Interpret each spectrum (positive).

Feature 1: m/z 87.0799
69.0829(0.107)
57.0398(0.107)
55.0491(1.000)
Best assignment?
The ion is C5H11O+. A better scan would help confirm this. Some main peaks are unassigned, so the spectrum may be mixed. RT = 780 s

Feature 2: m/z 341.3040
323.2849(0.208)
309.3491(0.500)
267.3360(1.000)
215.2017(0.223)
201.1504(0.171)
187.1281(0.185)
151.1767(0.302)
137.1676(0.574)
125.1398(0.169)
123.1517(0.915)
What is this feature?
Best ion formula, uncertain: C21H41O3+. A better scan would help confirm this. Some main peaks are unassigned, so the spectrum may be mixed. RT = 836 s

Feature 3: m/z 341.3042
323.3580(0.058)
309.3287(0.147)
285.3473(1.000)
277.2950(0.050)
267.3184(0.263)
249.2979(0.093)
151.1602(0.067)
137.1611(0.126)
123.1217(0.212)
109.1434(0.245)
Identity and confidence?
Best ion formula, uncertain: C21H41O3+. A better scan would help confirm this. Some main peaks are unassigned, so the spectrum may be mixed. RT = 837 s

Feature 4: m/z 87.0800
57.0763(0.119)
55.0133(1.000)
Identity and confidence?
Best ion formula, uncertain: C5H11O+. A better scan would help confirm this. Some main peaks are unassigned, so the spectrum may be mixed. RT = 792 s

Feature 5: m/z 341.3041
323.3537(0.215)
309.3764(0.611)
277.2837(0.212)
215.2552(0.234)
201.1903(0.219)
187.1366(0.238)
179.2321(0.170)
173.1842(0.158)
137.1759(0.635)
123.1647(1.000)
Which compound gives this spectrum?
Best ion formula, uncertain: C21H41O3+. A better scan would help confirm this. Some main peaks are unassigned, so the spectrum may be mixed. RT = 838 s

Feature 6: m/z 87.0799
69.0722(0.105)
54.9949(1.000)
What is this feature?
The ion is C5H11O+. A better scan would help confirm this. Some main peaks are unassigned, so the spectrum may be mixed. RT = 790 s

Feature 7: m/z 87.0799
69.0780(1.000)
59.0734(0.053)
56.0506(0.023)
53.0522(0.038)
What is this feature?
Best ion formula, uncertain: C5H11O+. A better scan would help confirm this. Some main peaks are unassigned, so the spectrum may be mixed. RT = 805 s

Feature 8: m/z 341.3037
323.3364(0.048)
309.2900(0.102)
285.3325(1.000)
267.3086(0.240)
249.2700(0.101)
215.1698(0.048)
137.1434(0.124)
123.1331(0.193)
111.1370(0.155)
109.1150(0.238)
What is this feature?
Best ion formula, uncertain: C21H41O3+. A better scan would help confirm this. Some main peaks are unassigned, so the spectrum may be mixed. RT = 834 s

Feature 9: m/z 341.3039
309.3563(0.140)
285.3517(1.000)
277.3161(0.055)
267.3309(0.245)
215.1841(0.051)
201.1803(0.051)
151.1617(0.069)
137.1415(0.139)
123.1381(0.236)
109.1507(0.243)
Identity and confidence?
Best ion formula, uncertain: C21H41O3+. A better scan would help confirm this. Some main peaks are unassigned, so the spectrum may be mixed. RT = 835 s

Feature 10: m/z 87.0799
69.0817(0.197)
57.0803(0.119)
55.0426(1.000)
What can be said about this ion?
Best ion formula, uncertain: C5H11O+. A better scan would help confirm this. Some main peaks are unassigned, so the spectrum may be mixed. RT = 804 s

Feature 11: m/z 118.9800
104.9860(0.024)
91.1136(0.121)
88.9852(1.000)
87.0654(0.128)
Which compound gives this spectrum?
Likely inorganic or metal-containing ion. A better scan would help confirm this. (p = 0.78). RT = 815 s

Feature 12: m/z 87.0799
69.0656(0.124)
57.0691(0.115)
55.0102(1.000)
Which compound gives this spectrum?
Best ion formula, uncertain: C5H11O+. A better scan would help confirm this. Some main peaks are unassigned, so the spectrum may be mixed. RT = 791 s

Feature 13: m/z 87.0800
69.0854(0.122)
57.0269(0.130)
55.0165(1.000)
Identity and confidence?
Best ion formula, uncertain: C5H11O+. A better scan would help confirm this. Some main peaks are unassigned, so the spectrum may be mixed. RT = 728 s

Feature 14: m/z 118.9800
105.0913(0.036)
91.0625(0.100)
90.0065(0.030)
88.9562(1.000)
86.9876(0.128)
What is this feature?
Likely inorganic or metal-containing ion. A better scan would help confirm this. (p = 0.78). RT = 816 s

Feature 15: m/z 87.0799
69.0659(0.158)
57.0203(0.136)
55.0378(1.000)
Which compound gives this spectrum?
The ion is C5H11O+. A better scan would help confirm this. Some main peaks are unassigned, so the spectrum may be mixed. RT = 800 s

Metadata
Organism: Homo sapiens
Acquired on: LTQ Orbitrap Velos (Thermo Scientific)
Sample: material: maternal plasma
Title: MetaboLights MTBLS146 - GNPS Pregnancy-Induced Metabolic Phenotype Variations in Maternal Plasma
